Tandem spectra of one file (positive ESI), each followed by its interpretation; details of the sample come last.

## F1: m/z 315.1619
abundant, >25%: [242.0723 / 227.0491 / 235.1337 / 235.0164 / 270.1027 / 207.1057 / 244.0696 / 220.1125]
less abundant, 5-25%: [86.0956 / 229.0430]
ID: Tentatively Clomipramine, CN(C)CCCN1c2ccccc2CCc2ccc(Cl)cc21 (C19H23ClN2, [M+H]+). Class: Benzazepines. (p = 0.56). Elutes at 5.0 min.
Possible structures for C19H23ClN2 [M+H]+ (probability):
  Clomipramine, CN(C)CCCN1c2ccccc2CCc2ccc(Cl)cc21 0.56
  not listed 0.44
Annotated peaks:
  270.1027 = C17H17ClN+ (C2H7N lost)
  242.0723 = C15H13ClN+ (C4H11N lost)
  86.0956 = C5H12N+

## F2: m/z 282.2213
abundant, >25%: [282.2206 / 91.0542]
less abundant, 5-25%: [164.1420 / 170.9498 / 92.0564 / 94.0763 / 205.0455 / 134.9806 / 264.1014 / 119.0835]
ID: Tentatively Alverine, CCN(CCCc1ccccc1)CCCc1ccccc1 (C20H27N, [M+H]+). Elutes at 5.0 min.

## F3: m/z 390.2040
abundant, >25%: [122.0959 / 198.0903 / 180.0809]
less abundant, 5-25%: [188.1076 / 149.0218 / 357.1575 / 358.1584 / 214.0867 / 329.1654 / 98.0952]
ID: Small ions: 98.0952 C6H12N+. Elutes at 5.1 min.

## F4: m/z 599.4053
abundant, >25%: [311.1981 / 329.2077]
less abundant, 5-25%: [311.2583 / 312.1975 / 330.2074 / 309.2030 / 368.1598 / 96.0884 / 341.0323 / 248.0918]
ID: Tentatively Testosterone, CC12CCC(=O)C=C1CCC1C2CCC2(C)C(O)CCC12 (C19H28O2, [2M+Na]+). This ion alone may not settle the call. (p = 0.55). Elutes at 5.2 min.
Annotated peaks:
  329.2077 = C19H30NaO3+
  311.2583 = C19H35O3+
  309.2030 = C16H30NaO4+

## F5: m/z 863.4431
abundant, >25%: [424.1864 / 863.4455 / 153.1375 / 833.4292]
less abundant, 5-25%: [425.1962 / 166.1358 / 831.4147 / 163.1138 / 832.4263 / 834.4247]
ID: Losses from the precursor: CH2O to 833.4292, CH4O to 831.4147. Elutes at 5.3 min.

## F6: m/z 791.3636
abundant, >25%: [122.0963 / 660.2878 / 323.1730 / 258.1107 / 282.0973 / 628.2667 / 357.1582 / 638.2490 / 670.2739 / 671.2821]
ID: C45H51N4O9+; most likely C45H50N4O9 as [M+H]+. No structure assigned. (p = 0.75). Elutes at 5.3 min.
Possible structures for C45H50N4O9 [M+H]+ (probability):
  CCC1=CC2CN(C1)Cc1c([nH]c3ccccc13)C(C(=O)OC)(c1cc3c(cc1OC)N(C=O)C1C(O)(C(=O)OC)C(OC(C)=O)C4(CC)C=CCN5C=CC31C54)C2 (in silico) 0.09
  CCC1=CC2CN(C1)Cc1c([nH]c3ccccc13)C(C(=O)OC)(c1cc3c(cc1OC)N(C=O)C1C4(OCOC4=O)C(OC(C)=O)C4(CC)C=CCN5CCC31C54)C2 (in silico) 0.03
  not listed 0.88
Annotated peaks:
  671.2821 = C40H39N4O6+ (C5H12O3 lost)
  638.2490 = C36H36N3O8+ (C9H15NO lost)
  282.0973 = C13H16NO6+
  122.0963 = C8H12N+

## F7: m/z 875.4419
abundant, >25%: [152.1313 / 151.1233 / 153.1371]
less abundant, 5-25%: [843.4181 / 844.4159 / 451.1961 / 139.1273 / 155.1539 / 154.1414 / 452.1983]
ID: Tentative composition C47H63N4O12+. (p = 0.58). Elutes at 5.4 min.
Possible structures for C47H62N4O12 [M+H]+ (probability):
  COC1C=COC2(C)Oc3c(C)c(O)c4c(c3C2=O)C(=O)C(C=NN2CCN(C3CCCC3)CC2)=C(NC(=O)C(C)=CC=CC(C)C(O)C(C)C(O)C(C)C(OC(C)=O)C1C)C4=O 0.15
  COC1C=COC2(C)OC3C#CC(=O)c4c(O)c(c(C=NN5CCN(C6CCCC6)CC5)c(O)c4C3=C2O)NC(=O)C(C)=CC=CC(C)C(O)C(C)C(O)C(C)C(OC(C)=O)C1C 0.11
  COC1C=COC2(C)Oc3c(C)c(O)c4c(O)c(c(C=NN5CCN(C6CCCC6)CC5)c(O)c4c3C2=O)NC(=O)C(C)=CC=CC(C)C(O)C(C)C(=O)C(C)C(OC(C)=O)C1C 0.10
  C=C1C=CC=C(C)C(=O)Nc2c(C=NN3CCN(C4CCCC4)CC3)c(O)c3c4c(c(C)c(O)c3c2O)OC(C)(OC=CC(OC)C(C)C(OC(C)=O)C(C)C(O)C(C)C1O)C4=O 0.09
  COC1C=COC2(C)Oc3c(C)c(O)c4c(O)c(c(C=NN5CCN(C6CCCC6)CC5)c(O)c4c3C2=O)NC(=O)C(C)=CC=CC(C)C(=O)C(C)C(O)C(C)C(OC(C)=O)C1C 0.08
  not listed 0.47
Annotated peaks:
  843.4181 = C46H59N4O11+ (CH4O lost)
  155.1539 = C9H19N2+
  151.1233 = C9H15N2+

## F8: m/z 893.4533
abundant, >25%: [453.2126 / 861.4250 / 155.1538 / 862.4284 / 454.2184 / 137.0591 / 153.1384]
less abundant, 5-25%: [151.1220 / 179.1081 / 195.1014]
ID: [M+H]+ of C47H64N4O13; a weak lead is COC1C=COC2(C)Oc3c(C)c(O)c4c(O)c(c(C=NN5CCN(C6CCCC6)CC5)c(O)c4c3C2=O)NC(=O)C(CO)=CC=CC(C)C(O)C(C)C(O)C(C)C(OC(C)=O)C1C or something close to it. (p = 0.52). Elutes at 5.5 min.
Possible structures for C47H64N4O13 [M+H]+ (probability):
  COC1C=COC2(C)Oc3c(C)c(O)c4c(O)c(c(C=NN5CCN(C6CCCC6)CC5)c(O)c4c3C2=O)NC(=O)C(CO)=CC=CC(C)C(O)C(C)C(O)C(C)C(OC(C)=O)C1C 0.05
  COC1C=COC2(C)Oc3c(C)c(O)c4c(O)c(c(C=NN5CCN(C6CCCC6)CC5)c(O)c4c3C2=O)NC(=O)C(C)=CC=CC(CO)C(O)C(C)C(O)C(C)C(OC(C)=O)C1C 0.05
  COC1C=COC2(C)Oc3c(C)c(O)c4c(O)c(c(C=NN5CCN(C6CCCC6)CC5)c(O)c4c3C2=O)NC(=O)C(C)=CC2OC2C(C)C(O)C(C)C(O)C(C)C(OC(C)=O)C1C 0.03
  not listed 0.87
Annotated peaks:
  861.4250 = C46H61N4O12+ (CH4O lost)
  195.1014 = C11H15O3+
  179.1081 = C11H15O2+
  155.1538 = C9H19N2+
  153.1384 = C9H17N2+
  151.1220 = C9H15N2+
  137.0591 = C8H9O2+

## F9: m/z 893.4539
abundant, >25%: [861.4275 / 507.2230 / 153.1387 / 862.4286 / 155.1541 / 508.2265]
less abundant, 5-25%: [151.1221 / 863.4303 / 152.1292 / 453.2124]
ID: [M+H]+ of C47H64N4O13; a weak lead is COC1C=COC2(C)Oc3c(C)c(O)c4c(O)c(c(C=NN5CCN(C6CCCC6)CC5)c(O)c4c3C2=O)NC(=O)C(C)=CC=CC(C)(O)C(O)C(C)C(O)C(C)C(OC(C)=O)C1C or something close to it. Class: Naphthofurans. (p = 0.51). Elutes at 5.6 min.
Annotated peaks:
  861.4275 = C46H61N4O12+ (CH4O lost)
  155.1541 = C9H19N2+
  153.1387 = C9H17N2+
  151.1221 = C9H15N2+

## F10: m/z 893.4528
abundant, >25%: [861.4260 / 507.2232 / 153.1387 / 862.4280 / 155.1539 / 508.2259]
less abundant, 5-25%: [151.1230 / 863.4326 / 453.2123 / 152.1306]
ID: [M+H]+ of C47H64N4O13; a weak lead is COC1C=COC2(C)Oc3c(C)c(O)c4c(O)c(c(C=NN5CCN(C6CCCC6)CC5)c(O)c4c3C2=O)NC(=O)C(C)=CC=CC(C)(O)C(O)C(C)C(O)C(C)C(OC(C)=O)C1C or something close to it. Class: Naphthofurans. (p = 0.51). Elutes at 5.7 min.
Annotated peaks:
  861.4260 = C46H61N4O12+ (CH4O lost)
  155.1539 = C9H19N2+
  153.1387 = C9H17N2+
  151.1230 = C9H15N2+

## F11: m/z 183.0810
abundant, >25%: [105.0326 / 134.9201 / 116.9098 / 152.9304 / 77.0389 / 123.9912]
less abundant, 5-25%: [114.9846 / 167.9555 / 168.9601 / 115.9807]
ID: Composition C13H11O+; not identified further. A better scan would help confirm this. Much of the strong signal is not assigned to this ion. Elutes at 5.7 min.

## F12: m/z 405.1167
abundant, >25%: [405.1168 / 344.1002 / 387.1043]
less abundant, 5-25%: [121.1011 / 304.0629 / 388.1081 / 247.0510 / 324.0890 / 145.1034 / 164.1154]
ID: Tentatively Tosufloxacin, NC1CCN(c2nc3c(cc2F)c(=O)c(C(=O)O)cn3-c2ccc(F)cc2F)C1 (C19H15F3N4O3, [M+H]+). (p = 0.56). Elutes at 5.7 min.
Possible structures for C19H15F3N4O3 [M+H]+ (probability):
  Tosufloxacin, NC1CCN(c2nc3c(cc2F)c(=O)c(C(=O)O)cn3-c2ccc(F)cc2F)C1 0.56
  not listed 0.44
Annotated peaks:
  405.1168 = precursor
  387.1043 = C19H14F3N4O2+ (H2O lost)
  344.1002 = C18H13F3N3O+ (CH3NO2 lost)

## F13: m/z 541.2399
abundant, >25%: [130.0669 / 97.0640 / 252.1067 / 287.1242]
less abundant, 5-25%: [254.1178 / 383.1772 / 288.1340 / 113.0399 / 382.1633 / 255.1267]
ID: Tentative composition C26H41N2O6S2+. A better scan would help confirm this. (p = 0.72). Elutes at 5.8 min.
Possible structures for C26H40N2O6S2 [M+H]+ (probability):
  CC1(C)CC1C(=O)NC(=CCCCCSSCCCCC=C(NC(=O)C1CC1(C)C)C(=O)O)C(=O)O (in silico) 0.12
  not listed 0.88
Annotated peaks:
  255.1267 = C10H23O5S+
  254.1178 = C16H16NO2+
  113.0399 = C9H5+
  97.0640 = C6H9O+

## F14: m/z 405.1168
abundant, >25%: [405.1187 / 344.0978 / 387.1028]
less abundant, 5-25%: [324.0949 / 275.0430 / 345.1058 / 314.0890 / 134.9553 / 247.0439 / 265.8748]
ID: Tentatively Tosufloxacin, NC1CCN(c2nc3c(cc2F)c(=O)c(C(=O)O)cn3-c2ccc(F)cc2F)C1 (C19H15F3N4O3, [M+H]+). Class: Diazanaphthalenes. (p = 0.56). Elutes at 6.0 min.
Possible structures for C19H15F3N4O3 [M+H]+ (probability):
  Tosufloxacin, NC1CCN(c2nc3c(cc2F)c(=O)c(C(=O)O)cn3-c2ccc(F)cc2F)C1 0.56
  not listed 0.44
Annotated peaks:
  405.1187 = precursor
  387.1028 = C19H14F3N4O2+ (H2O lost)
  345.1058 = C18H15F2N2O3+ (CHFN2 lost)
  344.0978 = C18H13F3N3O+ (CH3NO2 lost)
  314.0890 = C17H11F3N3+ (C2H5NO3 lost)

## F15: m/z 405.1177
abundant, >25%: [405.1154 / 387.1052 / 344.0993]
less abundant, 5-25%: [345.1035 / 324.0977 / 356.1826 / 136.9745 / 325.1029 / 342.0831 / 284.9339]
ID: Tentatively Tosufloxacin, NC1CCN(c2nc3c(cc2F)c(=O)c(C(=O)O)cn3-c2ccc(F)cc2F)C1 (C19H15F3N4O3, [M+H]+). Class: Diazanaphthalenes. (p = 0.56). Elutes at 6.0 min.
Possible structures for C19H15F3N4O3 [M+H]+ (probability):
  Tosufloxacin, NC1CCN(c2nc3c(cc2F)c(=O)c(C(=O)O)cn3-c2ccc(F)cc2F)C1 0.56
  NC1CCN(c2nc3c(-c4ccc(F)cc4F)cc(C(=O)O)c(=O)n3cc2F)C1 0.03
  not listed 0.41
Annotated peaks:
  405.1154 = precursor
  387.1052 = C19H14F3N4O2+ (H2O lost)
  344.0993 = C18H13F3N3O+ (CH3NO2 lost)
  342.0831 = C18H11F3N3O+ (CH5NO2 lost)
  324.0977 = C15H13F3N3O2+ (C4H3NO lost)

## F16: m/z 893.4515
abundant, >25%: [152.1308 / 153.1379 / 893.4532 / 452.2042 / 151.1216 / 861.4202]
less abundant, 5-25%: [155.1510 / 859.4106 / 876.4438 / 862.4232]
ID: Tentative composition C47H65N4O13+. (p = 0.64). Elutes at 6.1 min.
Possible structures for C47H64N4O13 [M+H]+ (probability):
  COC1C=COC2(C)Oc3c(C)c(O)c4c(O)c(c(C=NN5CCN(C6CCCC6)CC5)c(O)c4c3C2=O)NC(=O)C(CO)=CC=CC(C)C(O)C(C)C(O)C(C)C(OC(C)=O)C1C 0.19
  COC1C=COC2(C)Oc3c(C)c(O)c4c(O)c(c(C=NN5CCN(C6CCCC6)CC5)c(O)c4c3C2=O)NC(=O)C(C)=CC=CC(CO)C(O)C(C)C(O)C(C)C(OC(C)=O)C1C 0.09
  COC1C=COC2(C)Oc3c(C)c(O)c4c(O)c(c(C=NN5CCN(C6CCCC6)CC5)c(O)c4c3C2=O)NC(=O)C(C)=CC=CC(C)C(O)C(CO)C(O)C(C)C(OC(C)=O)C1C 0.08
  COC1C=COC2(C)Oc3c(C)c(O)c4c(O)c(c(C=NN5CCN(C6CCCC6)CC5)c(O)c4c3C2=O)NC(=O)C2(C)OC2C=CC(C)C(O)C(C)C(O)C(C)C(OC(C)=O)C1C 0.04
  COC1C=COC2(C)Oc3c(C)c(O)c4c(O)c(c(C=NN5CCN(C6CCCC6)CC5)c(O)c4c3C2=O)NC(=O)C(C)=CC=CC(C)C(O)C(C)(O)C(O)C(C)C(OC(C)=O)C1C 0.04
  not listed 0.56
Annotated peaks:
  893.4532 = precursor
  859.4106 = C46H59N4O12+ (CH6O lost)
  153.1379 = C9H17N2+
  151.1216 = C9H15N2+

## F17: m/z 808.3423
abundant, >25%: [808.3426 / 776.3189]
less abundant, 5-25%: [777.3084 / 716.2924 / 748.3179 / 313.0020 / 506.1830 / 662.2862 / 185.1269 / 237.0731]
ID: Tentatively Rifaximin, COC1C=COC2(C)Oc3c(C)c(O)c4c(O)c(c5c(nc6cc(C)ccn65)c4c3C2=O)NC(=O)C(C)=CC=CC(C)C(O)C(C)C(O)C(C)C(OC(C)=O)C1C (C43H51N3O11, [M+Na]+). (p = 0.56). Elutes at 6.3 min.
Possible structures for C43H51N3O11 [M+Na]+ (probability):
  Rifaximin, COC1C=COC2(C)Oc3c(C)c(O)c4c(O)c(c5c(nc6cc(C)ccn65)c4c3C2=O)NC(=O)C(C)=CC=CC(C)C(O)C(C)C(O)C(C)C(OC(C)=O)C1C 0.56
  COC1C=COC2(C)Oc3c(C)c(O)c4c(c3C2=O)C(N)=C(Nc2ccccc2)C(=NC(=O)C(C)=CC=CC(C)C(O)C(C)C(O)C(C)C(OC(C)=O)C1C)C4=O 0.07
  not listed 0.37
Annotated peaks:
  808.3426 = precursor
  776.3189 = C42H47N3NaO10+ (CH4O lost)
  748.3179 = C41H47N3NaO9+ (C2H4O2 lost)
  506.1830 = C28H28NO8+

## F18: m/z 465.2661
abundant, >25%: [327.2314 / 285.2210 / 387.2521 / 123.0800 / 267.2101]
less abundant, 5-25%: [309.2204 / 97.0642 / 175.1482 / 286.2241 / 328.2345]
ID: No annotation. Elutes at 6.4 min.

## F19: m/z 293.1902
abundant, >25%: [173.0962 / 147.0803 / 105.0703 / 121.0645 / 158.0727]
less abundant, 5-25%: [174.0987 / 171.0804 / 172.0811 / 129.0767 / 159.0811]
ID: [M+H-H2O]+ of C21H26O2; a weak lead is 17alpha-Ethinylestradiol-3-methylether, C#CC1(O)CCC2C3CCc4cc(OC)ccc4C3CCC21C or something close to it. (p = 0.58). Elutes at 6.6 min.
Possible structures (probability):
  17alpha-Ethinylestradiol-3-methylether, C#CC1(O)CCC2C3CCc4cc(OC)ccc4C3CCC21C as [M+H-H2O]+ 0.41
  C#CC1=CCC2C3CCc4cc(OC)ccc4C3CCC12C as [M+H]+ 0.09
  C#CC1(O)CCC2C3CCc4cc(O)cc(C)c4C3CCC21C as [M+H-H2O]+ 0.05
  C#CC1(C)CCC2=C1CCC1c3ccc(OC)cc3CCC21 as [M+H]+ 0.04
  not listed 0.41
Annotated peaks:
  173.0962 = C12H13O+ (C9H12 lost)
  171.0804 = C12H11O+ (C9H14 lost)
  159.0811 = C11H11O+ (C10H14 lost)
  147.0803 = C10H11O+ (C11H14 lost)
  121.0645 = C8H9O+ (C13H16 lost)
  105.0703 = C8H9+ (C13H16O lost)

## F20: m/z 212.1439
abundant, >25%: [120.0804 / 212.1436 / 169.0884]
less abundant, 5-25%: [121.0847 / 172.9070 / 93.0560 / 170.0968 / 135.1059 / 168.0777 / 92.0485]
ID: C15H18N+; most likely C15H17N as [M+H]+. No structure assigned. (p = 0.81). Elutes at 7.1 min.
Possible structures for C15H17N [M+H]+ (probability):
  N-phenyl-4-propan-2-ylaniline, CC(C)c1ccc(Nc2ccccc2)cc1 0.21
  not listed 0.79
Annotated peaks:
  212.1436 = precursor
  170.0968 = C12H12N+ (C3H6 lost)
  120.0804 = C8H10N+ (C7H8 lost)
  92.0485 = C6H6N+ (C9H12 lost)

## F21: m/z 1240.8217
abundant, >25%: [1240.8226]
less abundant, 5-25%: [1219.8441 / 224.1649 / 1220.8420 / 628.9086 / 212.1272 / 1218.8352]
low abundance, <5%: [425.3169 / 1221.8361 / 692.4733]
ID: Tentative composition C62H111N11NaO13+. A better scan would help confirm this. (p = 0.86). Elutes at 7.1 min.
Annotated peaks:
  1240.8226 = precursor
  224.1649 = C13H22NO2+

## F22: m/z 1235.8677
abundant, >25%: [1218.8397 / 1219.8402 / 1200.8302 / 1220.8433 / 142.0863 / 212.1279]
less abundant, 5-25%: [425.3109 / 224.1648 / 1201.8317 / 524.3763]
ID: C62H115N12O13+; most likely C62H111N11O13 as [M+NH4]+. No structure assigned. Class: Peptidomimetics. (p = 0.99). Elutes at 7.2 min.
Possible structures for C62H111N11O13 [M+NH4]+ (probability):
  Cyclosporin C, CC=CCC(C)C(O)C1C(=O)NC(C(C)O)C(=O)N(C)CC(=O)N(C)C(CC(C)C)C(=O)NC(C(C)C)C(=O)N(C)C(CC(C)C)C(=O)NC(C)C(=O)NC(C)C(=O)N(C)C(CC(C)C)C(=O)N(C)C(CC(C)C)C(=O)N(C)C(C(C)C)C(=O)N1C 0.30
  [8'-Hydroxy-MeBmt]1-CsA, CCC1NC(=O)C(C(O)C(C)CC=CCO)N(C)C(=O)C(C(C)C)N(C)C(=O)C(CC(C)C)N(C)C(=O)C(CC(C)C)N(C)C(=O)C(C)NC(=O)C(C)NC(=O)C(CC(C)C)N(C)C(=O)C(C(C)C)NC(=O)C(CC(C)C)N(C)C(=O)CN(C)C1=O 0.17
  CC=CCC(C)C(O)C1C(=O)NC(CC)C(=O)N(C)CC(=O)N(C)C(CC(C)C)C(=O)NC(C(C)C)C(=O)N(C)C(CC(C)C)C(=O)NC(C)C(=O)NC(C)C(=O)N(C)C(CC(C)C)C(=O)N(C)C(CC(C)C)C(=O)N(C)C(O)(C(C)C)C(=O)N1C 0.05
  CC=CCC(C)C(O)C1C(=O)NC(CC)C(=O)N(C)CC(=O)N(C)C(CC(C)C)C(=O)NC(C(C)C)C(=O)N(C)C(CC(C)C)C(=O)NC(C)C(=O)NC(C)C(=O)N(C)C(CC(C)C)C(=O)N(C)C(CC(C)(C)O)C(=O)N(C)C(C(C)C)C(=O)N1C 0.03
  CC=CCC(C)C(O)C1C(=O)NC(CC)C(=O)N(C)C(CO)C(=O)N(C)C(C(C)C)C(=O)NC(C(C)C)C(=O)N(C)C(CC(C)C)C(=O)NC(C)C(=O)NC(C)C(=O)N(C)C(CC(C)C)C(=O)N(C)C(CC(C)C)C(=O)N(C)C(C(C)C)C(=O)N1C 0.03
  not listed 0.42
Annotated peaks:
  1219.8402 = C61H111N12O13+ (CH4 lost)
  1218.8397 = C62H112N11O13+ (NH3 lost)
  1201.8317 = C61H109N12O12+ (CH6O lost)
  1200.8302 = C62H110N11O12+ (H2O + NH3 lost)
  224.1648 = C13H22NO2+
  212.1279 = C11H18NO3+
  142.0863 = C7H12NO2+

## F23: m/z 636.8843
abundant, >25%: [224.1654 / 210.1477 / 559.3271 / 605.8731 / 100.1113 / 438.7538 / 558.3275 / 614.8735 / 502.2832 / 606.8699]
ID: Losses from the precursor: CH2O to 606.8699. Small ions: 100.1113 C6H14N+. Elutes at 7.2 min.

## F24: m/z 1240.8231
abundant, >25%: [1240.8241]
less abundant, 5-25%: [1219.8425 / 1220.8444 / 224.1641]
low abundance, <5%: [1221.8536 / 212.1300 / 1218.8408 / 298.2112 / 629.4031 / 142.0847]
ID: Tentative composition C62H111N11NaO13+. (p = 0.67). Elutes at 7.2 min.
Annotated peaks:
  1240.8241 = precursor
  224.1641 = C13H22NO2+

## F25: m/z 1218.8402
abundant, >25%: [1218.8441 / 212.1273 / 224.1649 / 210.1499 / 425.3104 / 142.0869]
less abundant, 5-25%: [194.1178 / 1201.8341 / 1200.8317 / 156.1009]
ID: C62H112N11O13+; most likely C62H111N11O13 as [M+H]+. No structure assigned. Class: Peptidomimetics. (p = 0.96). Elutes at 7.2 min.
Possible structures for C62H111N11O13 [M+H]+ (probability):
  Cyclosporin C, CC=CCC(C)C(O)C1C(=O)NC(C(C)O)C(=O)N(C)CC(=O)N(C)C(CC(C)C)C(=O)NC(C(C)C)C(=O)N(C)C(CC(C)C)C(=O)NC(C)C(=O)NC(C)C(=O)N(C)C(CC(C)C)C(=O)N(C)C(CC(C)C)C(=O)N(C)C(C(C)C)C(=O)N1C 0.30
  [8'-Hydroxy-MeBmt]1-CsA, CCC1NC(=O)C(C(O)C(C)CC=CCO)N(C)C(=O)C(C(C)C)N(C)C(=O)C(CC(C)C)N(C)C(=O)C(CC(C)C)N(C)C(=O)C(C)NC(=O)C(C)NC(=O)C(CC(C)C)N(C)C(=O)C(C(C)C)NC(=O)C(CC(C)C)N(C)C(=O)CN(C)C1=O 0.22
  CC=CCC(C)C(O)C1C(=O)NC(CCO)C(=O)N(C)CC(=O)N(C)C(CC(C)C)C(=O)NC(C(C)C)C(=O)N(C)C(CC(C)C)C(=O)NC(C)C(=O)NC(C)C(=O)N(C)C(CC(C)C)C(=O)N(C)C(CC(C)C)C(=O)N(C)C(C(C)C)C(=O)N1C 0.08
  CCC1NC(=O)C(C2OC(C)(O)CCC2C)N(C)C(=O)C(C(C)C)N(C)C(=O)C(CC(C)C)N(C)C(=O)C(CC(C)C)N(C)C(=O)C(C)NC(=O)C(C)NC(=O)C(CC(C)C)N(C)C(=O)C(C(C)C)NC(=O)C(CC(C)C)N(C)C(=O)CN(C)C1=O 0.07
  CC=CCC(C)C(O)C1C(=O)NC(CC)C(=O)N(C)CC(=O)N(C)C(CC(C)(C)O)C(=O)NC(C(C)C)C(=O)N(C)C(CC(C)C)C(=O)NC(C)C(=O)NC(C)C(=O)N(C)C(CC(C)C)C(=O)N(C)C(CC(C)C)C(=O)N(C)C(C(C)C)C(=O)N1C 0.04
  not listed 0.29
Annotated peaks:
  1218.8441 = precursor
  1200.8317 = C62H110N11O12+ (H2O lost)
  224.1649 = C13H22NO2+
  212.1273 = C11H18NO3+
  210.1499 = C12H20NO2+
  194.1178 = C11H16NO2+
  156.1009 = C8H14NO2+
  142.0869 = C7H12NO2+

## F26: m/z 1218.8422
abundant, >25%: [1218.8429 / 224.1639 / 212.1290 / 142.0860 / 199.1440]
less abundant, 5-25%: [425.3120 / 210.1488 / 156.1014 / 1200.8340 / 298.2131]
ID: C62H112N11O13+; most likely C62H111N11O13 as [M+H]+. No structure assigned. (p = 0.96). Elutes at 7.2 min.
Possible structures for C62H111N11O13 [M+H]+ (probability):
  Cyclosporin C, CC=CCC(C)C(O)C1C(=O)NC(C(C)O)C(=O)N(C)CC(=O)N(C)C(CC(C)C)C(=O)NC(C(C)C)C(=O)N(C)C(CC(C)C)C(=O)NC(C)C(=O)NC(C)C(=O)N(C)C(CC(C)C)C(=O)N(C)C(CC(C)C)C(=O)N(C)C(C(C)C)C(=O)N1C 0.30
  [8'-Hydroxy-MeBmt]1-CsA, CCC1NC(=O)C(C(O)C(C)CC=CCO)N(C)C(=O)C(C(C)C)N(C)C(=O)C(CC(C)C)N(C)C(=O)C(CC(C)C)N(C)C(=O)C(C)NC(=O)C(C)NC(=O)C(CC(C)C)N(C)C(=O)C(C(C)C)NC(=O)C(CC(C)C)N(C)C(=O)CN(C)C1=O 0.22
  CC=CCC(C)C(O)C1C(=O)NC(CCO)C(=O)N(C)CC(=O)N(C)C(CC(C)C)C(=O)NC(C(C)C)C(=O)N(C)C(CC(C)C)C(=O)NC(C)C(=O)NC(C)C(=O)N(C)C(CC(C)C)C(=O)N(C)C(CC(C)C)C(=O)N(C)C(C(C)C)C(=O)N1C 0.08
  CCC1NC(=O)C(C2OC(C)(O)CCC2C)N(C)C(=O)C(C(C)C)N(C)C(=O)C(CC(C)C)N(C)C(=O)C(CC(C)C)N(C)C(=O)C(C)NC(=O)C(C)NC(=O)C(CC(C)C)N(C)C(=O)C(C(C)C)NC(=O)C(CC(C)C)N(C)C(=O)CN(C)C1=O 0.07
  CC=CCC(C)C(O)C1C(=O)NC(CC)C(=O)N(C)CC(=O)N(C)C(CC(C)(C)O)C(=O)NC(C(C)C)C(=O)N(C)C(CC(C)C)C(=O)NC(C)C(=O)NC(C)C(=O)N(C)C(CC(C)C)C(=O)N(C)C(CC(C)C)C(=O)N(C)C(C(C)C)C(=O)N1C 0.04
  not listed 0.29
Annotated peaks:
  1218.8429 = precursor
  1200.8340 = C62H110N11O12+ (H2O lost)
  298.2131 = C15H28N3O3+
  224.1639 = C13H22NO2+
  212.1290 = C11H18NO3+
  210.1488 = C12H20NO2+
  199.1440 = C10H19N2O2+
  156.1014 = C8H14NO2+
  142.0860 = C7H12NO2+

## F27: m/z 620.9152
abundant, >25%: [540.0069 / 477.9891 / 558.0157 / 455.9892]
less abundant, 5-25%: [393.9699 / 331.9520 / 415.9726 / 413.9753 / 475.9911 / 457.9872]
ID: Likely inorganic or metal-containing ion. (p = 0.80). Elutes at 7.3 min.

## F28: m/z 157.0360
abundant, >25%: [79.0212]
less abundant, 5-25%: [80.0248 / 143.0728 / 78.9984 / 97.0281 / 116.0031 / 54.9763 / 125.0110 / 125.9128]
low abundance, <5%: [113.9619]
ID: Tentative composition C4H13O2S2+. This spectrum alone may not be enough to confirm it. (p = 0.62). Elutes at 7.3 min.
Annotated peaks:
  79.0212 = C2H7OS+ (C2H6OS lost)

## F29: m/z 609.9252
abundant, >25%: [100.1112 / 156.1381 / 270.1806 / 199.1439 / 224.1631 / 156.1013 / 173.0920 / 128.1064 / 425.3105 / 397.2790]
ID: Small ions: 100.1112 C6H14N+. Elutes at 7.3 min.

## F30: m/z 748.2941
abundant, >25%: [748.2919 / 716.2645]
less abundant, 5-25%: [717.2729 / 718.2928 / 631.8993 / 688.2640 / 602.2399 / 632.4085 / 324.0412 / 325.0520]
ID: Losses from the precursor: CH4O to 716.2645, C6H10O4 to 602.2399. Elutes at 7.5 min.

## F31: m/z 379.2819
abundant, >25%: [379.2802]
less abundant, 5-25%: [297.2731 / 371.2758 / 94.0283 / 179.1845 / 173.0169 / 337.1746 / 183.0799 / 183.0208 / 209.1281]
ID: Composition C21H40NaO4+; not identified further. This ion alone may not settle the call. Elutes at 8.2 min.

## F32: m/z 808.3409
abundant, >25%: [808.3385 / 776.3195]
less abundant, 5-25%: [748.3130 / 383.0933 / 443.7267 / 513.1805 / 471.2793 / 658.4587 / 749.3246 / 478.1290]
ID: Likely Rifaximin, COC1C=COC2(C)Oc3c(C)c(O)c4c(O)c(c5c(nc6cc(C)ccn65)c4c3C2=O)NC(=O)C(C)=CC=CC(C)C(O)C(C)C(O)C(C)C(OC(C)=O)C1C or a close isomer (C43H51N3O11, [M+Na]+). (p = 0.88). Elutes at 9.1 min.
Possible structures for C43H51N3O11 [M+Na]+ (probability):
  Rifaximin, COC1C=COC2(C)Oc3c(C)c(O)c4c(O)c(c5c(nc6cc(C)ccn65)c4c3C2=O)NC(=O)C(C)=CC=CC(C)C(O)C(C)C(O)C(C)C(OC(C)=O)C1C 0.36
  COC(=O)C1C(C)C(OC)C=COC2(C)Oc3c(C)c(O)c4c(O)c(c5c(nc6cc(C)ccn65)c4c3C2=O)NC(=O)C(C)=CC=CC(C)C(O)C(C)C(O)C1C 0.10
  COC1C=COC2(C)Oc3c(C)c(O)c4c(c3C2=O)C(N)=C(Nc2ccccc2)C(=NC(=O)C(C)=CC=CC(C)C(O)C(C)C(O)C(C)C(OC(C)=O)C1C)C4=O 0.06
  COC1C=COC2(C)Oc3c(C)c(O)c4c(O)c(c5c(nc6cc(C)ccn65)c4c3C2=O)NC(=O)C(C)=CC=CC(C)C(O)C(C)C(O)CC(C)(OC(C)=O)C1C 0.05
  not listed 0.43
Annotated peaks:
  808.3385 = precursor
  776.3195 = C42H47N3NaO10+ (CH4O lost)
  748.3130 = C42H47NNaO10+ (CH4N2O lost)

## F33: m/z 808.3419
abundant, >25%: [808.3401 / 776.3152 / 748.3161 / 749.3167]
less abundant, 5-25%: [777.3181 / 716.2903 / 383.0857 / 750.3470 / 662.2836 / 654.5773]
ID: Tentatively Rifaximin, COC1C=COC2(C)Oc3c(C)c(O)c4c(O)c(c5c(nc6cc(C)ccn65)c4c3C2=O)NC(=O)C(C)=CC=CC(C)C(O)C(C)C(O)C(C)C(OC(C)=O)C1C (C43H51N3O11, [M+Na]+). (p = 0.67). Elutes at 9.1 min.
Possible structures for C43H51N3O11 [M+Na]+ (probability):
  Rifaximin, COC1C=COC2(C)Oc3c(C)c(O)c4c(O)c(c5c(nc6cc(C)ccn65)c4c3C2=O)NC(=O)C(C)=CC=CC(C)C(O)C(C)C(O)C(C)C(OC(C)=O)C1C 0.67
  COC1C=COC2(C)Oc3c(C)c(O)c4c(c3C2=O)C(N)=C(Nc2ccccc2)C(=NC(=O)C(C)=CC=CC(C)C(O)C(C)C(O)C(C)C(OC(C)=O)C1C)C4=O 0.09
  COC1C=COC2(C)Oc3c(C)c(O)c4c(O)c(c5c(nc6cc(C)ccn65)c4c3C2=O)NC(=O)C(C)=CC=CC(C)C(O)C(C)C(O)CC(C)(OC(C)=O)C1C 0.06
  COC1C=COC2(C)Oc3c(C)c(O)c4c(O)c(c5c(nc6c(C)cccn65)c4c3C2=O)NC(=O)C(C)=CC=CC(C)C(O)C(C)C(O)C(C)C(OC(C)=O)C1C 0.05
  COC1C=COC2(C)Oc3c(C)c(O)c4c(O)c(c5c(nc6ccc(C)cn65)c4c3C2=O)NC(=O)C(C)=CC=CC(C)C(O)C(C)C(O)C(C)C(OC(C)=O)C1C 0.04
  not listed 0.09
Annotated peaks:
  808.3401 = precursor
  776.3152 = C42H47N3NaO10+ (CH4O lost)
  748.3161 = C41H47N3NaO9+ (C2H4O2 lost)
  662.2836 = C37H41N3NaO7+ (C6H10O4 lost)

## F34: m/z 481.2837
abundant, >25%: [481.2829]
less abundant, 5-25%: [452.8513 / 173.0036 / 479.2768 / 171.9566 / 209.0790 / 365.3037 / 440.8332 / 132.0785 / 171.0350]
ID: Tentative composition C28H43NaO3P+. This ion alone may not settle the call. Elutes at 9.4 min.

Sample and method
Acquired on: maXis
Study design: A mixture of 137 standards at equimolar concentration was serially diluted 1:10 from 10 uM to 100 pM to build a calibration curve. Each sample was injected three times in positive mode, with blanks and solvent washes between runs.
Sample metadata: dose: 5uM; run type: standard; method: maXis, positive mode; material: 137 standards mixture
Title: 137 Standards maXis No Background Positive
